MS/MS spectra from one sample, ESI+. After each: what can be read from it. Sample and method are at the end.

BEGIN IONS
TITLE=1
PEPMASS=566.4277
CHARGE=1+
69.0699 114 C5H9+
79.0541 48 C6H7+
96.0807 354 C6H10N+
113.1073 171 C6H13N2+
114.0913 999 C6H12NO+
209.1648 368 C12H21N2O+
226.1912 111 C12H24N3O+
227.1756 61 C12H23N2O2+
228.1591 148 C12H22NO3+
322.2487 155 C18H32N3O2+
339.2744 52 C18H35N4O2+
341.2444 41 C18H33N2O4+
435.3321 71 C24H43N4O3+
548.4170 163 C30H54N5O4+ loss of H2O
566.4272 837 precursor
END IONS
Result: [M+H]+ of C30H55N5O5; best candidate, uncertain: O=C1CCCCCNC(=O)CCCCCNC(=O)CCCCCNC(=O)CCCCCNC(=O)CCCCCN1. This scan alone may not settle the call. Estimated probability 0.53. Observed at 4.3 min.
Structure candidates for C30H55N5O5 [M+H]+, most likely first: O=C1CCCCCNC(=O)CCCCCNC(=O)CCCCCNC(=O)CCCCCNC(=O)CCCCCN1 (0.53) | something else (0.47)

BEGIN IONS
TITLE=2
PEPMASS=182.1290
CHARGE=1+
70.0651 38 C4H8N+
81.0699 34 C6H9+
112.0873 18 C5H10N3+ loss of C4H6O
112.1122 44 C7H14N+ loss of C2H2N2O
113.9636 28
121.1011 35
122.1046 39
124.0506 94 C5H6N3O+ loss of C4H10
126.0662 192 C5H8N3O+ loss of C4H8
131.9747 23
136.0757 29 C8H10NO+ loss of CH6N2
139.0740 395 C6H9N3O+•
139.9883 17
140.0715 18
140.0817 94 C6H10N3O+ loss of C3H6
153.0899 25
154.1341 24 C8H16N3+ loss of CO
182.1288 999 precursor
END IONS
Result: Likely formula C9H15N3O ([M+H]+, ion C9H16N3O+). Estimated probability 0.90. Observed at 4.0 min.

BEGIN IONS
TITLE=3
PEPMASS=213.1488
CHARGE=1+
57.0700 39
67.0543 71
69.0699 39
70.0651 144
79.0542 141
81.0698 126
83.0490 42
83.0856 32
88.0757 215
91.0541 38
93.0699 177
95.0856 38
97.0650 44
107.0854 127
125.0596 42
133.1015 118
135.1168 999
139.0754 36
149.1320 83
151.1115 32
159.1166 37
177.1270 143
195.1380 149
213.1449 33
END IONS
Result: Mass differences fit H2O to 195.1380, 2 H2O to 177.1270. Fragments with one fitting formula: 149.1320 C11H17+, 135.1168 C10H15+, 107.0854 C8H11+, 93.0699 C7H9+, 81.0698 C6H9+, 79.0542 C6H7+, 67.0543 C5H7+. Observed at 4.0 min.

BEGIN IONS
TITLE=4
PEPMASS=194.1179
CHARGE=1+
58.0653 219 C3H8N+
72.0444 157 C3H6NO+
82.8925 41
91.0612 35
105.0699 42 C8H9+ loss of C3H7NO2
107.0491 153 C7H7O+ loss of C4H9NO
132.0480 82
133.1010 145 C10H13+ loss of CH3NO2
134.1045 144
135.0441 999 C8H7O2+ loss of C3H9N
149.0594 235 C9H9O2+ loss of C2H7N
183.1127 40
194.1173 924 precursor
END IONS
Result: [M]+ of C11H16NO2; best candidate, uncertain: (4-carboxyphenyl)methyl-trimethylazanium, C[N+](C)(C)Cc1ccc(C(=O)O)cc1. Estimated probability 0.53. Observed at 4.2 min.
Structure candidates for C11H16NO2 [M]+, most likely first: (4-carboxyphenyl)methyl-trimethylazanium, C[N+](C)(C)Cc1ccc(C(=O)O)cc1 (0.53) | (3-carboxyphenyl)methyl-trimethylazanium, C[N+](C)(C)Cc1cccc(C(=O)O)c1 (0.06) | something else (0.41)

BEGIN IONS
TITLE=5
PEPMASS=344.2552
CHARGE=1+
55.0544 41 C4H7+
69.0699 36
72.0807 608 C4H10N+
86.0964 999 C5H12N+
185.1648 506 C10H21N2O+
213.1597 307 C11H21N2O2+
231.1691 43
END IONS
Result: [M+H]+ of C17H33N3O4; a weak lead is Val-Leu-Ile, CCC(C)C(NC(=O)C(CC(C)C)NC(=O)C(N)C(C)C)C(=O)O or something close to it. Estimated probability 0.52. Observed at 4.2 min.
Structure candidates for C17H33N3O4 [M+H]+, most likely first: Val-Ile-Ile, CCC(C)C(NC(=O)C(NC(=O)C(N)C(C)C)C(C)CC)C(=O)O (0.06) | Val-Ile-Leu, CCC(C)C(NC(=O)C(N)C(C)C)C(=O)NC(CC(C)C)C(=O)O (0.04) | Val-Leu-Ile, CCC(C)C(NC(=O)C(CC(C)C)NC(=O)C(N)C(C)C)C(=O)O (0.03) | something else (0.87)

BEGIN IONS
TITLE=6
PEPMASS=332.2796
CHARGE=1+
54.9536 41
55.0545 89 C4H7+
56.9279 49
57.0701 73 C4H9+
58.0652 118
59.0502 64
60.0445 179
67.0544 87 C5H7+
69.0699 274 C5H9+
79.0539 76 C6H7+
81.0698 219 C6H9+
86.0963 801
87.0554 124
93.0697 150 C7H9+
93.8980 49
95.0852 144 C7H11+
97.0648 96 C6H9O+
97.1013 103 C7H13+
107.0854 55 C8H11+
121.1011 319 C9H13+
128.1073 118
131.0854 67 C10H11+
139.1116 348 C9H15O+
149.0598 95
173.1284 999
198.2313 63
201.1234 404
203.1277 760 C10H19O4+
217.8467 57
259.1904 652 C14H27O4+ loss of C4H11N
314.1132 52
315.2511 76
END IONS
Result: Composition C18H38NO4+; not identified further. Class: Fatty Acyls. Estimated probability 0.99. Observed at 4.1 min.

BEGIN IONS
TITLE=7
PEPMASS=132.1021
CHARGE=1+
69.0700 44 C5H9+ loss of CH5NO2
72.0444 113 C3H6NO+ loss of C3H8O
86.0964 999 C5H12N+ loss of CH2O2
97.0095 31
END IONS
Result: [M+H]+ of C6H13NO2; a weak lead is Leucine, CC(C)CC(N)C(=O)O or something close to it. Class: Carboxylic acids and derivatives. Estimated probability 0.68. Observed at 4.1 min.
Structure candidates for C6H13NO2 [M+H]+, most likely first: Leucine, CC(C)CC(N)C(=O)O (0.68) | Isoleucine, CCC(C)C(N)C(=O)O (0.04) | something else (0.28)

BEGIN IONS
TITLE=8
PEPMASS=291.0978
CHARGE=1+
81.0699 37
91.0630 39
105.0697 50 C8H9+
118.0652 106 C8H8N+
130.0652 999 C9H8N+
132.0805 319 C9H10N+
142.0653 120 C10H8N+
144.0807 64 C10H10N+
146.0600 185 C9H8NO+
151.0855 37
157.0756 49 C10H9N2+
158.0838 55
159.0917 847 C10H11N2+
160.0762 58 C10H10NO+
169.0758 38
170.0600 331 C11H8NO+
183.0914 55 C12H11N2+
184.0758 170 C12H10NO+
185.0710 426 C11H9N2O+
187.0861 40
188.0706 457 C11H10NO2+
200.0712 90 C12H10NO2+ loss of C2H5NO3
201.1021 144 C12H13N2O+ loss of C2H2O4
227.0814 429 C13H11N2O2+ loss of CH2O2 + H2O
245.0918 871 C13H13N2O3+ loss of CH2O2
255.0759 68 C14H11N2O3+ loss of 2 H2O
273.0865 71 C14H13N2O4+ loss of H2O
274.1062 76
291.0981 44 precursor
END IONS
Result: [M+H]+ of C14H14N2O5; best candidate, uncertain: Malonyltryptophan, O=C(O)CC(=O)NC(Cc1c[nH]c2ccccc12)C(=O)O. Class: Carboxylic acids and derivatives. Estimated probability 0.68. Observed at 4.1 min.
Structure candidates for C14H14N2O5 [M+H]+, most likely first: Malonyltryptophan, O=C(O)CC(=O)NC(Cc1c[nH]c2ccccc12)C(=O)O (0.68) | something else (0.32)

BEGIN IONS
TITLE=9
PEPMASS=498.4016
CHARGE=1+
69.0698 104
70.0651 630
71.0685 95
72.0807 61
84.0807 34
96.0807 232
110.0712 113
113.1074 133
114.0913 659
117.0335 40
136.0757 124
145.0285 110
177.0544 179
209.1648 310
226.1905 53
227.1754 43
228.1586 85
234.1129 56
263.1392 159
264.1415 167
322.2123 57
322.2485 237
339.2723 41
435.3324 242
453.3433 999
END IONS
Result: Tentative formulas, best first: C26H52N5O4+ 0.20. Mass differences fit C2H7N to 453.3433. Fragments with one fitting formula: 136.0757 C8H10NO+, 114.0913 C6H12NO+, 113.1074 C6H13N2+, 110.0712 C5H8N3+, 96.0807 C6H10N+, 72.0807 C4H10N+, 70.0651 C4H8N+, 69.0698 C5H9+. Observed at 4.1 min.

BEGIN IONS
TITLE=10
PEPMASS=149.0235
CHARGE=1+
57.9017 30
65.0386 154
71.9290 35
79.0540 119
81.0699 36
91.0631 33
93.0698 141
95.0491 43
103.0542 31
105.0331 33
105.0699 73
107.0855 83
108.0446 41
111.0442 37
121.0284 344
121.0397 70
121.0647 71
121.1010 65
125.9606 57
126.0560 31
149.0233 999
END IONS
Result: Composition C8H5O3+; not identified further. May be an in-source fragment. Observed at 4.1 min.

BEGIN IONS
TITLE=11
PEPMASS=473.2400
56.9192 31
60.0558 83
70.0651 293 C4H8N+
72.0808 528 C4H10N+
84.0443 43 C4H6NO+
84.0808 96 C5H10N+
86.0964 409 C5H12N+
101.0708 36 C4H9N2O+
107.0490 134 C7H7O+
112.9152 36
114.1024 388 C5H12N3+
116.0704 73 C5H10NO2+
120.0812 49 C8H10N+
131.1290 93 C5H15N4+
137.0602 54 C8H9O2+
177.0539 44 C10H9O3+
195.0799 78 C14H11O+
223.0748 183 C15H11O2+
237.0903 68 C16H13O2+
255.1009 329 C16H15O3+
297.1114 254 C18H17O4+
315.1219 58 C18H19O5+
333.1407 46
339.7114 53
428.2632 53
473.2385 999 precursor
END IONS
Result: Likely formula C24H32N4O6 ([M+H]+, ion C24H33N4O6+). This scan alone may not settle the call. Estimated probability 0.87. Observed at 4.1 min.

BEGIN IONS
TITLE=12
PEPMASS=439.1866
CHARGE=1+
55.0543 31
70.0651 168 C4H8N+
72.0808 384 C4H10N+
84.0806 51 C5H10N+
86.0964 201 C5H12N+
98.0601 60 C5H8NO+
116.0707 35
141.0336 44
147.0439 158 C9H7O2+
183.1500 58 C10H19N2O+
191.0703 68 C11H11O3+
201.0536 999 C12H9O3+
204.1020 61 C12H14NO2+
211.1433 31
229.0489 31
235.0746 35
241.0368 54
256.0601 616 C14H10NO4+
256.0852 46
263.0700 116 C17H11O3+
265.0849 67 C17H13O3+
291.0644 152 C18H11O4+
296.1042 48
298.1069 119 C17H16NO4+
309.1120 34
315.1317 50
323.0912 518 C19H15O5+
358.1125 34
422.1578 256
435.2842 30
439.1859 917 precursor
END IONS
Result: Likely formula C24H26N2O6 ([M+H]+, ion C24H27N2O6+). Estimated probability 0.84. Observed at 4.0 min.

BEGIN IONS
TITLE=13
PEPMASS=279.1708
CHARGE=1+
86.0964 832 C5H12N+
95.0853 34
103.0542 50 C8H7+
108.0442 37
120.0808 999 C8H10N+
124.0869 37
149.0235 169 C8H5O3+
166.0864 77 C9H12NO2+
219.0574 31
279.1698 115 precursor
END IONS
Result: [M+H]+ of C15H22N2O3; a weak lead is H-Ile-Phe, CCC(C)C(N)C(=O)NC(Cc1ccccc1)C(=O)O or something close to it. Estimated probability 0.63. Observed at 4.1 min.
Structure candidates for C15H22N2O3 [M+H]+, most likely first: H-Leu-Phe-OH, CC(C)CC(N)C(=O)NC(Cc1ccccc1)C(=O)O (0.12) | H-Phe-Leu-OH, CC(C)CC(NC(=O)C(N)Cc1ccccc1)C(=O)O (0.06) | H-Ile-Phe, CCC(C)C(N)C(=O)NC(Cc1ccccc1)C(=O)O (0.05) | Phenylalanylisoleucine, CCC(C)C(NC(=O)C(N)Cc1ccccc1)C(=O)O (0.03) | something else (0.74)

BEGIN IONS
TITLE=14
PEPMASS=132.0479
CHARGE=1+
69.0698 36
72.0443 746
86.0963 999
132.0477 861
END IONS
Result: Fragments with one fitting formula: 72.0443 C3H6NO+. Observed at 4.0 min.

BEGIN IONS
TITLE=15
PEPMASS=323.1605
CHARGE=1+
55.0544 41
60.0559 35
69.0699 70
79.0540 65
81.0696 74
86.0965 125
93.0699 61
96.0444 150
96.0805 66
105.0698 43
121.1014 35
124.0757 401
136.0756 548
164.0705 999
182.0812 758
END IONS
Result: Tentative formulas, best first: C16H23N2O5+ 0.45. Fragments with one fitting formula: 136.0756 C8H10NO+, 124.0757 C7H10NO+, 96.0805 C6H10N+, 96.0444 C5H6NO+, 93.0699 C7H9+, 86.0965 C5H12N+, 81.0696 C6H9+, 79.0540 C6H7+, 69.0699 C5H9+. Observed at 4.1 min.

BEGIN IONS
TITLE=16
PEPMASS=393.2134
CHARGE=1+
70.0288 44 C3H4NO+
86.0963 139 C5H12N+
87.0551 85 C3H7N2O+
98.0238 46 C4H4NO2+
103.0543 49 C8H7+
120.0807 999 C8H10N+
130.0650 229 C9H8N+
172.0753 77 C11H10NO+
175.0862 167 C10H11N2O+
200.0709 57 C12H10NO2+
217.0970 110 C12H13N2O2+
234.1235 572 C12H16N3O2+
262.1183 150 C13H16N3O3+
279.1704 43 C15H23N2O3+
359.1606 54
END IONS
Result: [M+H]+ of C19H28N4O5; a weak lead is Asn-Phe-Leu, CC(C)CC(NC(=O)C(Cc1ccccc1)NC(=O)C(N)CC(N)=O)C(=O)O or something close to it. Class: Polypeptides. Estimated probability 0.53. Observed at 4.1 min.
Structure candidates for C19H28N4O5 [M+H]+, most likely first: Asn-Phe-Leu, CC(C)CC(NC(=O)C(Cc1ccccc1)NC(=O)C(N)CC(N)=O)C(=O)O (0.32) | Asn-Phe-Ile, CCC(C)C(NC(=O)C(Cc1ccccc1)NC(=O)C(N)CC(N)=O)C(=O)O (0.09) | something else (0.59)

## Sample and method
Species: Mus musculus
MS platform: Q Exactive
Study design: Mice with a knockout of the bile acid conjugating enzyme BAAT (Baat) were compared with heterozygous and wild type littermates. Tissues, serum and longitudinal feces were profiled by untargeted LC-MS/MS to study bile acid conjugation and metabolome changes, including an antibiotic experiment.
Extract: 70% methanol
Genotype: Baat knockout
Material: feces
Dataset: BAAT knockout mouse metabolome
